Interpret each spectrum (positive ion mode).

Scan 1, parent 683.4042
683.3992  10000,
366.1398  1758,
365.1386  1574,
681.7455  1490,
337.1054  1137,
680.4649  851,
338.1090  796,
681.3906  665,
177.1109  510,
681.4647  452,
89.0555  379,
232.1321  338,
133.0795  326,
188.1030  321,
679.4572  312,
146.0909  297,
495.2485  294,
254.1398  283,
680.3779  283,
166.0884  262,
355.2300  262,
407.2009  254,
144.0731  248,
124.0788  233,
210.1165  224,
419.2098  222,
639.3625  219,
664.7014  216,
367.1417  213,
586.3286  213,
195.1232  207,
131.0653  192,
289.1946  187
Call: Best ion formula, uncertain: C42H55N2O6+. This ion alone may not settle the call. Eluted at 4.5 min.
Peak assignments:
- 683.3992 C42H55N2O6+ precursor
- 639.3625 C41H51O6+ loss of CH4N2
- 586.3286 C40H44NO3+ loss of C2H11NO3
- 419.2098 C29H27N2O+
- 407.2009 C29H27O2+
- 365.1386 C22H21O5+
- 337.1054 C20H17O5+
- 289.1946 C22H25+
- 232.1321 C14H18NO2+
- 195.1232 C8H19O5+

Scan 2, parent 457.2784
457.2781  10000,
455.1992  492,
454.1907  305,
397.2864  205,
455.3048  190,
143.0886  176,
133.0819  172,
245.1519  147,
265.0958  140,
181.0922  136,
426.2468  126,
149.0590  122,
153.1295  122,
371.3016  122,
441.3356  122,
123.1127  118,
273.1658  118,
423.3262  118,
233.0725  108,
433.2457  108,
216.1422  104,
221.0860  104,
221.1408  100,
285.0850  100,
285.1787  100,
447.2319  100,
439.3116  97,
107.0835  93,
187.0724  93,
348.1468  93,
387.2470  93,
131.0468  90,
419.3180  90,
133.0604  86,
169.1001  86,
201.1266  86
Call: Best ion formula, uncertain: C22H42NaO8+. This ion alone may not settle the call. Eluted at 4.5 min.

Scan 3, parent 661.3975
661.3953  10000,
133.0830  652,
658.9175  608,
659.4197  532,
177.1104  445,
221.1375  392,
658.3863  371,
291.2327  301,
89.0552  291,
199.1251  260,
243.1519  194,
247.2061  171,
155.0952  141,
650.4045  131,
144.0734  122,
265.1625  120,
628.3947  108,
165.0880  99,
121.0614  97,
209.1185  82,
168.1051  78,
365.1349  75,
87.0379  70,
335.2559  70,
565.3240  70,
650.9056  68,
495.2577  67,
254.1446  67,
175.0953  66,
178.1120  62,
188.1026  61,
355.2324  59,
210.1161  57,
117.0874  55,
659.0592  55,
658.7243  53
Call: Best ion formula, uncertain: C30H61O15+. Eluted at 4.6 min.

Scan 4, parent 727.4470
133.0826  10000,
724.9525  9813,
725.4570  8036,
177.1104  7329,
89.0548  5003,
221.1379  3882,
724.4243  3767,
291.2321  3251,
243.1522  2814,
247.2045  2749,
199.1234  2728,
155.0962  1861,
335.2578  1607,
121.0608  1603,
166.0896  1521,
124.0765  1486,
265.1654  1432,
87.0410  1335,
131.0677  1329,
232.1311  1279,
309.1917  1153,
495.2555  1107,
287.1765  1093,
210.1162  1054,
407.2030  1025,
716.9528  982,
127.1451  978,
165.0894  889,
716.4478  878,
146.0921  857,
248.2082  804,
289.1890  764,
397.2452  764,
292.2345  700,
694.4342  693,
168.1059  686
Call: By mass alone: 124.0765 C7H10NO+. Eluted at 4.6 min.

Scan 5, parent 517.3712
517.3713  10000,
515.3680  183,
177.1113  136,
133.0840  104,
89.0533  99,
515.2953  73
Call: Best ion formula, uncertain: C26H54NaO8+. A better scan would help confirm this. Eluted at 4.7 min.

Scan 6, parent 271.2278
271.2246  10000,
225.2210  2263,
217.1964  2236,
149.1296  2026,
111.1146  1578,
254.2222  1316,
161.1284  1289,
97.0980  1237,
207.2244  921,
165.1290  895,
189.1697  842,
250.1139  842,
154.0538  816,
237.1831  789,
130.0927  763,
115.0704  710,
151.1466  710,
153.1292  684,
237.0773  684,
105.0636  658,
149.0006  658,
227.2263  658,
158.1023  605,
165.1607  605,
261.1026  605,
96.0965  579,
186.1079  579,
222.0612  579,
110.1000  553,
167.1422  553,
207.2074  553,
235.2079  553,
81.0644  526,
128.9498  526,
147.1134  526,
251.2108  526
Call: The ion is C16H31O3+. A better scan would help confirm this. Eluted at 4.4 min.

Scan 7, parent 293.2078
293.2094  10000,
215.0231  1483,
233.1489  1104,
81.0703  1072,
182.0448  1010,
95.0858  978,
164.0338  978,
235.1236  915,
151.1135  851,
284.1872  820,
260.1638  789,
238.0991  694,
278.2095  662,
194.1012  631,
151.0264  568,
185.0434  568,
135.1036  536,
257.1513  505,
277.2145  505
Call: Best ion formula, uncertain: C18H29O3+. A better scan would help confirm this. Eluted at 4.5 min.

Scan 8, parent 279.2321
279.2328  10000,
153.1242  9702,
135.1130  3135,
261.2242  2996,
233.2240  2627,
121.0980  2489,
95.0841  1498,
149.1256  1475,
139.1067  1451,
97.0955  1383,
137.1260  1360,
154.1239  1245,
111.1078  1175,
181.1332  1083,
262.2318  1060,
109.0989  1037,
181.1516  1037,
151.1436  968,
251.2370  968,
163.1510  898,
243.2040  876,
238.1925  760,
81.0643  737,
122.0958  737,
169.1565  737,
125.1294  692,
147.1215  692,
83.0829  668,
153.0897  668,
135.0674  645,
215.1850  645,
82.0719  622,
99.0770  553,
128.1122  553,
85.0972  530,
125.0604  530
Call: Best ion formula, uncertain: C18H31O2+. Much of the strong signal is not assigned to this ion. Eluted at 4.7 min.

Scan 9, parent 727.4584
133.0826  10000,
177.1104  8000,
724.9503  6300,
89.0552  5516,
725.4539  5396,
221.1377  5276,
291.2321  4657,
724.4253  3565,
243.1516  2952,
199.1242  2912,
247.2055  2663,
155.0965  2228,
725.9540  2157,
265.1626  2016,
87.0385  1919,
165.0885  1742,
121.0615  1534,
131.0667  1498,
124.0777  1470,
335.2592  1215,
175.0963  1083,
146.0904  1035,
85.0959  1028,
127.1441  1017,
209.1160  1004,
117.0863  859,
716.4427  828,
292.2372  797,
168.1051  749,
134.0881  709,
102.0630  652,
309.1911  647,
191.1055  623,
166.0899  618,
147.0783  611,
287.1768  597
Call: Best ion formula, uncertain: C37H68NaO12+. The call may need more than this one scan. Eluted at 4.6 min.

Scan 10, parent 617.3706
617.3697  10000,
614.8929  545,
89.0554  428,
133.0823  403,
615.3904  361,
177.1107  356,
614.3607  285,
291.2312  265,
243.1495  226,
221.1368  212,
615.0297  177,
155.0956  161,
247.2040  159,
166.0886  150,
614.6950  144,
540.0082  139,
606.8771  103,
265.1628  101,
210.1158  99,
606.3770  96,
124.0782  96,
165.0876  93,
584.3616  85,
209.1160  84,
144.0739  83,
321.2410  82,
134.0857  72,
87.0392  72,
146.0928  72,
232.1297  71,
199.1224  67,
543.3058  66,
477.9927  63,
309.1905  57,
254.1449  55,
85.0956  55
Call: Best ion formula, uncertain: C28H57O14+. A better scan would help confirm this. Eluted at 4.6 min.

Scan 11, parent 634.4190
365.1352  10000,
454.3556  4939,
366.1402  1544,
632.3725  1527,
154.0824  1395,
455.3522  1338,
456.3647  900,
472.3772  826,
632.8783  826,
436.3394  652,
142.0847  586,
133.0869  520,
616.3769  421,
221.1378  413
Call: Candidate ion formulas, none certain: C38H56N3O5+ 0.12. Precursor loses C6H12O6 to 454.3556. Eluted at 4.5 min.

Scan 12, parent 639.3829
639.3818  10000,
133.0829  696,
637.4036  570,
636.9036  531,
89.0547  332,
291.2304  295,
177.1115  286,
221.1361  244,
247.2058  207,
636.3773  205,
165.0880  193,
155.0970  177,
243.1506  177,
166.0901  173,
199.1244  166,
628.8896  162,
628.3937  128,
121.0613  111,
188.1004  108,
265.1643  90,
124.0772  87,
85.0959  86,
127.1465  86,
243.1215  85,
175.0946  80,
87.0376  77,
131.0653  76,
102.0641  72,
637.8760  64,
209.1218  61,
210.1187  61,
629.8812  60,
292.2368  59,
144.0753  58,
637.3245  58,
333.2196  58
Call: By mass alone: 127.1465 C9H19+, 102.0641 C3H8N3O+. Eluted at 4.7 min.

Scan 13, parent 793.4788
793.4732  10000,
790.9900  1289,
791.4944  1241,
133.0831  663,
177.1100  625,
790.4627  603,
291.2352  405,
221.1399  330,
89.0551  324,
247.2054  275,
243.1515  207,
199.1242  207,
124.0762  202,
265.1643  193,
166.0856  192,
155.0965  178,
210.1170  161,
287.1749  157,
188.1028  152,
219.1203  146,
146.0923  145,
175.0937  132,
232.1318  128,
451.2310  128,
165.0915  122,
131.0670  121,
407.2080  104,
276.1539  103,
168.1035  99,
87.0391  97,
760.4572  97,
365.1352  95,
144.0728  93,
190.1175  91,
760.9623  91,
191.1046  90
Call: Best ion formula, uncertain: C36H73O18+. Eluted at 4.6 min.

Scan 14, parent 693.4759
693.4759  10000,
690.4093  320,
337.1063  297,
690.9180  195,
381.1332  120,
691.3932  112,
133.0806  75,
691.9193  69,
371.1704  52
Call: Best ion formula, uncertain: C34H70NaO12+. A better scan would help confirm this. Eluted at 4.7 min.

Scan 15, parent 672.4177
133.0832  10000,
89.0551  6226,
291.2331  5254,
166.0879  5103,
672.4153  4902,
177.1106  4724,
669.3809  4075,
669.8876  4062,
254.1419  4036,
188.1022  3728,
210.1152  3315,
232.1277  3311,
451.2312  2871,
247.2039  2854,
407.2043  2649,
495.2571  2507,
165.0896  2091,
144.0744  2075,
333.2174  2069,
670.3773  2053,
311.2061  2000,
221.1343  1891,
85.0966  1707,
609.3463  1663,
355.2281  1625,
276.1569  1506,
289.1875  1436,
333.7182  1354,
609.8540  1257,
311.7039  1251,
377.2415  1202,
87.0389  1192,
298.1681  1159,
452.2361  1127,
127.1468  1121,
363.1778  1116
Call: By mass alone: 144.0744 C5H10N3O2+, 127.1468 C9H19+. Eluted at 4.6 min.

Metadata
Species: Homo sapiens
MS platform: maXis
Sample metadata: material: skin; clinical group: healthy
Dataset: DrugMetabolism
Keywords: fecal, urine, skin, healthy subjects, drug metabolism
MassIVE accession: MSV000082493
